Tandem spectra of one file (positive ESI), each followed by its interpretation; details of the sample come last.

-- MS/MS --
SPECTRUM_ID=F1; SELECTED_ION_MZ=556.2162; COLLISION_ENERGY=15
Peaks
	427.1742: 100 [C17H27N6O5S+]
	249.1343: 75
	122.0713: 73 [C6H8N3+]
	556.2176: 44 [C22H34N7O8S+ (precursor)]
	283.1213: 41
	428.1768: 24
	231.1229: 18
	123.0770: 15
	221.1396: 15 [C11H17N4O+]
	538.2037: 12
	250.1375: 12
	255.1266: 9
	270.0916: 7
	115.0208: 6 [C5H7OS+]
ID: Likely formula C22H33N7O8S ([M+H]+, ion C22H34N7O8S+). (p = 0.78). Retention time: 10.3 min.
Ranked candidates for C22H33N7O8S [M+H]+: 13% CC(=C(CCO)SCC(NC(=O)CCC(N)C(=O)O)C(=O)NCC(=O)O)N(C=O)Cc1cnc(C)nc1N (in silico); 87% none of these

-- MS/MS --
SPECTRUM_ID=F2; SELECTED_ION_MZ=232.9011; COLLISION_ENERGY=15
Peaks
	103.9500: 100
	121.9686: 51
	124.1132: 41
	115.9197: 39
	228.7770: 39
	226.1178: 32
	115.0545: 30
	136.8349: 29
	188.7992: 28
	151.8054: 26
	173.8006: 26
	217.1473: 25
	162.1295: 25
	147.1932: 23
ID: Not annotated. Retention time: 10.1 min.

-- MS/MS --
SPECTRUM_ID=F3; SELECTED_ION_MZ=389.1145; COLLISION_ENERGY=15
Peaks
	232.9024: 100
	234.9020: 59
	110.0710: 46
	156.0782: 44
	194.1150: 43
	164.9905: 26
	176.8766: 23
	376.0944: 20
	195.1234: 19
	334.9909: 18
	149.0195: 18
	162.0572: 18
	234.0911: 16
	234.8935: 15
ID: Small ions: 110.0710 C5H8N3+. Possible markers: 110.0710 (histidine immonium). The spectrum may be mixed. Retention time: 10.1 min.

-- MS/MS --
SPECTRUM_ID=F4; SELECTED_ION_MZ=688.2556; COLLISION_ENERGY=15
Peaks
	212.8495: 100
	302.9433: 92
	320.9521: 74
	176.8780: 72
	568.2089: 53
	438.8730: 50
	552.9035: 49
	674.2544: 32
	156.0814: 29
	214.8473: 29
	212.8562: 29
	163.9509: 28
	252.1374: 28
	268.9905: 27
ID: Small ions: 156.0814 C11H10N+. The spectrum may be mixed. Retention time: 10.1 min.

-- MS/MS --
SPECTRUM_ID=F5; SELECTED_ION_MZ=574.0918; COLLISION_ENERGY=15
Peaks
	136.0619: 100 [C5H6N5+]
	428.0346: 19
	222.9875: 16
	348.0698: 7
	137.0636: 6
	119.0351: 5 [C5H3N4+]
	208.9736: 4
	232.0834: 4
	524.0620: 2
ID: Likely formula C16H25N5O14P2 ([M+H]+, ion C16H26N5O14P2+). (p = 0.96). Retention time: 10.2 min.
Ranked candidates for C16H25N5O14P2 [M+H]+: 17% CC1OC(OP(=O)(O)OP(=O)(O)OCC2OC(n3cnc4c(N)ncnc43)C(O)C2O)C(O)C(O)C1O; 4% CC(OP(=O)(OCC1OC(n2cnc3c(N)ncnc32)C(O)C1O)OP(=O)(O)O)C(O)C(O)C(O)C=O; 79% none of these

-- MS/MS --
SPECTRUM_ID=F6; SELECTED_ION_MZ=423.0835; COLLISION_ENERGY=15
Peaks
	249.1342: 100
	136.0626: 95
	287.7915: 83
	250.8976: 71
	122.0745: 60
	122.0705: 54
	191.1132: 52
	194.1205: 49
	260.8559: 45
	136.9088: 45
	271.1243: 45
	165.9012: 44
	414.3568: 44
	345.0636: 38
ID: The ion is C14H20KN6O5S+. Another ion of the same compound would help confirm this. Retention time: 10.3 min.

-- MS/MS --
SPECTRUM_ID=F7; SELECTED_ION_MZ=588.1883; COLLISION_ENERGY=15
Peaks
	459.1460: 100
	122.0713: 75 [C6H8N3+]
	588.1881: 67 [C22H34N7O8S2+ (precursor)]
	315.0935: 49
	460.1488: 21
	123.0790: 17 [C6H9N3+•]
	300.1113: 15
	288.0655: 14
	283.1217: 13
	461.1434: 10
	167.0927: 9 [C7H11N4O+]
	139.0979: 9 [C6H11N4+]
	179.0480: 7 [C5H11N2O3S+]
	156.0593: 7 [C6H10N3S+]
ID: Likely formula C22H33N7O8S2 ([M+H]+, ion C22H34N7O8S2+). (p = 0.87). Retention time: 10.4 min.
Ranked candidates for C22H33N7O8S2 [M+H]+: 15% CC(=C(CCO)SSCC(NC(=O)CCC(N)C(=O)O)C(=O)NCC(=O)O)N(C=O)Cc1cnc(C)nc1N (in silico); 85% none of these

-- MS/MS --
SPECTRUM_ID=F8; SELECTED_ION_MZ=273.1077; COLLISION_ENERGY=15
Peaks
	134.0602: 100 [C8H8NO+]
	130.0500: 62 [C5H8NO3+]
	208.0614: 36 [C10H10NO4+ loss of CH7NO2]
	136.0760: 29 [C8H10NO+]
	106.0652: 26 [C7H8N+]
	118.0657: 24 [C8H8N+]
	162.0549: 24 [C9H8NO2+]
	114.0543: 23 [C5H8NO2+]
	192.0657: 21 [C10H10NO3+ loss of CH7NO3]
	170.0809: 18 [C8H12NO3+]
	146.0596: 17 [C9H8NO+]
	164.0690: 15
	138.0563: 12
	109.0277: 10 [C6H5O2+]
ID: Tentative composition C11H17N2O6+. (p = 0.68). Retention time: 10.4 min.

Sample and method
Mass spectrometer: Waters SYNAPT G2-S
